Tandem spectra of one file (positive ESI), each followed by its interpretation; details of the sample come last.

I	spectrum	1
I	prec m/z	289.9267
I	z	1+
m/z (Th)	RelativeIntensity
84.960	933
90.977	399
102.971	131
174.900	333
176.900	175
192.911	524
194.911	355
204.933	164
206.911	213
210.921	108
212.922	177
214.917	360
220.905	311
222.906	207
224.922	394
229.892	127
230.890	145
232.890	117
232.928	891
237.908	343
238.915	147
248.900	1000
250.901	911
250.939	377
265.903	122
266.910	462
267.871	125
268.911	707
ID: Reads as inorganic or metal-containing ion. Observed at 0.2 min.

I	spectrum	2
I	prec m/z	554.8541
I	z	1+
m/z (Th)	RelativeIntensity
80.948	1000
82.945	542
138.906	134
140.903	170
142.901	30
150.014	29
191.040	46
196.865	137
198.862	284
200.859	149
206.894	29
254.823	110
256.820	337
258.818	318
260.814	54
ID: Reads as inorganic or metal-containing ion. Observed at 0.2 min.

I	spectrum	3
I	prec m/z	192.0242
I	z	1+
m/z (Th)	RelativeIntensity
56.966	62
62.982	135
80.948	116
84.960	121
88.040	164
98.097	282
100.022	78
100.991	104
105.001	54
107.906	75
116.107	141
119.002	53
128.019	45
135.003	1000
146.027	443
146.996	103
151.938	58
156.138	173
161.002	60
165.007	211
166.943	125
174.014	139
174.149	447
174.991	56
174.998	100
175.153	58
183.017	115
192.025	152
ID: Neutral losses: NH3 to 174.998, H2O to 174.014, C5H7NO3 to 62.982. Observed at 0.3 min.

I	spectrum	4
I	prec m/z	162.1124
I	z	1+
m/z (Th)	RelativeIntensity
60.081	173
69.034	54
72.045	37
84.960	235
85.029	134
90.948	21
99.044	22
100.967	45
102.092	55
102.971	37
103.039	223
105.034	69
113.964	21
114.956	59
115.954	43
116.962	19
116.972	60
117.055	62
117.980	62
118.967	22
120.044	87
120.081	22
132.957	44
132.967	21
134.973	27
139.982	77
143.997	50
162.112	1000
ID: The ion is C7H16NO3+. Observed at 0.5 min.

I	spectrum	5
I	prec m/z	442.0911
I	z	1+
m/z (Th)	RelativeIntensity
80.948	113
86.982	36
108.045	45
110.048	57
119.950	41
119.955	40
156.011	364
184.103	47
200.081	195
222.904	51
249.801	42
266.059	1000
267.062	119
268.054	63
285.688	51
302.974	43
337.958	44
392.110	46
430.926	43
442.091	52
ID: [M+H]+ of C17H19N3O9S; a weak lead is Nc1ccc(S(=O)(=O)Nc2ccc(OC3OC(C(=O)O)C(O)C(O)C3O)cn2)cc1 or something close to it. Likely class: Organooxygen compounds. Observed at 0.9 min.
Candidates for C17H19N3O9S [M+H]+, with the chance of each: 67% Nc1ccc(S(=O)(=O)Nc2ccc(OC3OC(C(=O)O)C(O)C(O)C3O)cn2)cc1; 33% not listed
Fragment ions: 108.045 C6H6NO+; 156.011 C6H6NO2S+; 200.081 C11H10N3O+; 266.059 C11H12N3O3S+; 268.054 C14H10N3OS+; 392.110 C17H18N3O8+ (loss of H2OS); 442.091 C17H20N3O9S+ precursor

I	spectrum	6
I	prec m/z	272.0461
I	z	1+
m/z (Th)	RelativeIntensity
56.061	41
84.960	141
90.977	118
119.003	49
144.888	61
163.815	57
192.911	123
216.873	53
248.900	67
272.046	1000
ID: The ion is C11H11N3NaO2S+. This ion alone may not settle the call. Observed at 1.7 min.

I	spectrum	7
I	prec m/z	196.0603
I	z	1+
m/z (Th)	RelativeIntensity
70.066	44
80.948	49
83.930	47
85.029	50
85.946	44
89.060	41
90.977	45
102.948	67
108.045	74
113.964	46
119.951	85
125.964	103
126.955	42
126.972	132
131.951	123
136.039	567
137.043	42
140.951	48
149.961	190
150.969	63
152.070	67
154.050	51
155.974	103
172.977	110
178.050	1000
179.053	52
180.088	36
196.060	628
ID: [M+H]+ of C9H9NO4; best candidate, uncertain: N-Acetyl Mesalazine, CC(=O)Nc1ccc(O)c(C(=O)O)c1. Observed at 1.8 min.
Candidates for C9H9NO4 [M+H]+, with the chance of each: 55% N-Acetyl Mesalazine, CC(=O)Nc1ccc(O)c(C(=O)O)c1; 45% not listed
Fragment ions: 85.029 C4H5O2+; 108.045 C6H6NO+ (loss of C3H4O3); 136.039 C7H6NO2+ (loss of C2H4O2); 152.070 C8H10NO2+ (loss of CO2); 154.050 C7H8NO3+ (loss of C2H2O); 178.050 C9H8NO3+ (loss of H2O); 196.060 C9H10NO4+ precursor

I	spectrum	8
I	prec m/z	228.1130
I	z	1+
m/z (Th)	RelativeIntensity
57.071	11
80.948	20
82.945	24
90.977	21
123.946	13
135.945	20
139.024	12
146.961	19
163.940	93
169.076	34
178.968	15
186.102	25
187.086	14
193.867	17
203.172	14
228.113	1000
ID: Tentative composition C13H14N3O+. This spectrum alone may not be enough to confirm it. Observed at 1.9 min.

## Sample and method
Sample origin: Homo sapiens
Instrument: Q Exactive
This injection: material: blood plasma
Dataset: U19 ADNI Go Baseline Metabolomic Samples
Keywords: plasma
Accession: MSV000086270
